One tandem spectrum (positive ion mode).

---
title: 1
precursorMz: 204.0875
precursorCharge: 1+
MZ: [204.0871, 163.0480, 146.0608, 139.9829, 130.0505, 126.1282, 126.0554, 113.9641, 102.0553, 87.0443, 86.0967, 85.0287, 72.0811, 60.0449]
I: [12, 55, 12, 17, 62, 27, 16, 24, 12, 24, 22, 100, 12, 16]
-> Tentative composition C8H14NO5+. Confidence 0.69. Retention 3.6 min.
Fragment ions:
  204.0871 = precursor
  130.0505 = C5H8NO3+ (loss of C3H6O2)
  126.0554 = C6H8NO2+ (loss of C2H6O3)
  102.0553 = C4H8NO2+
  87.0443 = C4H7O2+
  86.0967 = C5H12N+
  85.0287 = C4H5O2+
  72.0811 = C4H10N+
  60.0449 = C2H6NO+

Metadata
Organism: Mus musculus
Acquired on: Q Exactive
Preparation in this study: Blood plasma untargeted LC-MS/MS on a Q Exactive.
Material: blood plasma
Time: 10 weeks
Data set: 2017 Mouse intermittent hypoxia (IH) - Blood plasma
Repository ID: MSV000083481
